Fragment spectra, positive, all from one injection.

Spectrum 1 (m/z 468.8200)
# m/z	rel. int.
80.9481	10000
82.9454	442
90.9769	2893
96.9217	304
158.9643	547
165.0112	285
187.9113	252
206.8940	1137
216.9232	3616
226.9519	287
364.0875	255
Likely inorganic or metal-containing ion. Estimated probability 0.80. RT 386 s.

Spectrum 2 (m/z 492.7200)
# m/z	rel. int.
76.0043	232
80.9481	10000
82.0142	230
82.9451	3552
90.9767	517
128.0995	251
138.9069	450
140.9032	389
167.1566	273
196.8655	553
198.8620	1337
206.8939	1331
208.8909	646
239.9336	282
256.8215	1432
Likely inorganic or metal-containing ion. Estimated probability 0.80. RT 392 s.

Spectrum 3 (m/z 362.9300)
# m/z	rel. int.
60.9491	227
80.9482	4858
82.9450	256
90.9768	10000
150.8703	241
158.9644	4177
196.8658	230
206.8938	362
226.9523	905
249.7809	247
Likely inorganic or metal-containing ion. Estimated probability 0.80. RT 397 s.

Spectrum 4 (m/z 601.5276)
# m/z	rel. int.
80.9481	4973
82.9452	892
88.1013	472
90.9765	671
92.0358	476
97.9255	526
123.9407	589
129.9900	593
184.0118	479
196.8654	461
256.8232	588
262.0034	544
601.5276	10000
Likely inorganic or metal-containing ion. Estimated probability 0.65. RT 398 s.

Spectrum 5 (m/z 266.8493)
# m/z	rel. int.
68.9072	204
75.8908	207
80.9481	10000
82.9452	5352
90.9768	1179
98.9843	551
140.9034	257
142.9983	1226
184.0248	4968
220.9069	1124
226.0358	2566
Likely inorganic or metal-containing ion. Estimated probability 0.80. RT 402 s.

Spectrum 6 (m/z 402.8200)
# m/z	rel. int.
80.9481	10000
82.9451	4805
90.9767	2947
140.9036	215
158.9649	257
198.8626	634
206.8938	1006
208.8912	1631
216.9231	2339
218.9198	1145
Likely inorganic or metal-containing ion. Estimated probability 0.80. RT 405 s.

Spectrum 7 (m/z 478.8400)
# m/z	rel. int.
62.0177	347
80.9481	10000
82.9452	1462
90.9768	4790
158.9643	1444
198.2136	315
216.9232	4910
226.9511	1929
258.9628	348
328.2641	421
Likely inorganic or metal-containing ion. Estimated probability 0.80. RT 407 s.

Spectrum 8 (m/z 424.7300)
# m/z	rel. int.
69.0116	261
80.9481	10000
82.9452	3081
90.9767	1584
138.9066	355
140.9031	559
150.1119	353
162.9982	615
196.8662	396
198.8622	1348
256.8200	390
Likely inorganic or metal-containing ion. Estimated probability 0.80. RT 410 s.

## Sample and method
Source given for the study: environmental samples
Acquired on: Q Exactive
Preparation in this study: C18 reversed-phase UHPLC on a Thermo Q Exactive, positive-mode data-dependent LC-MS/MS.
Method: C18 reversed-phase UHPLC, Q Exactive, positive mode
Title: EMP 500 Metabolomics
Repository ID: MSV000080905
